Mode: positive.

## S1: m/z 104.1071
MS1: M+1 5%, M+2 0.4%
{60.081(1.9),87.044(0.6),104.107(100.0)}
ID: Tentative composition C5H14NO+. Class: Organonitrogen compounds. Possibly formed in the source. tR 0.6 min. Collision energy 30.

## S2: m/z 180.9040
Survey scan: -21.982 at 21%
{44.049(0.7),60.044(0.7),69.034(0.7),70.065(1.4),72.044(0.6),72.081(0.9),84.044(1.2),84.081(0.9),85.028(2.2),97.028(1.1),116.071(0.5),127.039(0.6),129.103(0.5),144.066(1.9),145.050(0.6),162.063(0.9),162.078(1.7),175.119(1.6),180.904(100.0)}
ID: Formula: undetermined. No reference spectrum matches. tR 0.6 min. Collision energy 30.

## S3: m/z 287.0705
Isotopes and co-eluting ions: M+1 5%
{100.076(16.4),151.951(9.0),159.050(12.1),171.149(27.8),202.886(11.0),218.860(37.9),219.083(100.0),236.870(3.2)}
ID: Small ions: 100.076 C5H10NO+. Formula: undetermined. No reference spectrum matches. tR 0.6 min. Collision energy 30.

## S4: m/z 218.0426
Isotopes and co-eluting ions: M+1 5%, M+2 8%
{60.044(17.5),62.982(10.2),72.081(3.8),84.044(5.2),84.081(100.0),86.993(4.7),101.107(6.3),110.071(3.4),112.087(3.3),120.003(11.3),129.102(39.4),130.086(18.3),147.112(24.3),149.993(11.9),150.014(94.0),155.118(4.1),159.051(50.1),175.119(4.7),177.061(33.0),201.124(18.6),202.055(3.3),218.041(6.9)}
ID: Small ions: 84.044 C4H6NO+, 60.044 C2H6NO+. Formula: undetermined. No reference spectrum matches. tR 0.6 min. Collision energy 30.

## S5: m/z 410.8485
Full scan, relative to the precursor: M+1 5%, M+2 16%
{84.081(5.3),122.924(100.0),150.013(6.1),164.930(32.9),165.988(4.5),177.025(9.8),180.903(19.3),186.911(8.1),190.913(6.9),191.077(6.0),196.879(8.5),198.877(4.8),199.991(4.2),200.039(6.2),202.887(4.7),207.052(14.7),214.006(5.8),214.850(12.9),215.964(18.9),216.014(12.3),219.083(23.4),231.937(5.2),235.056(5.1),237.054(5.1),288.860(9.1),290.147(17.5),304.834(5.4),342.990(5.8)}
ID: Likely inorganic or metal-containing ion. A better scan would help confirm this. tR 0.6 min. Collision energy 30.

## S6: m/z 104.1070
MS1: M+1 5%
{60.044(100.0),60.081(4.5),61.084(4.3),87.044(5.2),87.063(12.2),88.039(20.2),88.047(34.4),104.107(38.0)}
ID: Peaks explained: 60.081 C3H10N+, 60.044 C2H6NO+. Tentative composition C5H14NO+. Possibly formed in the source. tR 0.6 min. Collision energy 30.

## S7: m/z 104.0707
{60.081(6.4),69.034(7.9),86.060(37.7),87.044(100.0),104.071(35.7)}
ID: Neutral losses: NH3 to 87.044, H2O to 86.060. Fragment formulas: 87.044 C4H7O2+, 86.060 C4H8NO+, 69.034 C4H5O+. Likely gamma-Aminobutyric acid, NCCCC(=O)O (C4H9NO2, [M+H]+). The spectrum may be mixed. tR 0.6 min. Collision energy 30.
Ranked candidates for C4H9NO2 [M+H]+: gamma-Aminobutyric acid, NCCCC(=O)O, p=0.74; not listed, p=0.26

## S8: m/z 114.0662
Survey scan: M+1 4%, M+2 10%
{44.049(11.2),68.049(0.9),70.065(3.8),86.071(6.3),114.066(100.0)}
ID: Neutral losses: CO to 86.071. Main product ions: 86.071 C3H8N3+, 44.049 C2H6N+. Likely formula C4H7N3O ([M+H]+, ion C4H8N3O+). tR 0.6 min. Collision energy 30.
Ranked candidates for C4H7N3O [M+H]+: Creatinine, Cn1cc(O)nc1N, p=0.19; not listed, p=0.81

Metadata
Sample origin: Lacticaseibacillus casei
Mass spectrometer: Thermo Orbitrap Exploris 120
Time: 2 hours
Genotype: evolved strain
Dose: 1.5 mM
Material: bacterial cells
Method: positive ion mode, reversed phase
Medium: MRS
Treatment: hydrogen peroxide oxidative stress
Study: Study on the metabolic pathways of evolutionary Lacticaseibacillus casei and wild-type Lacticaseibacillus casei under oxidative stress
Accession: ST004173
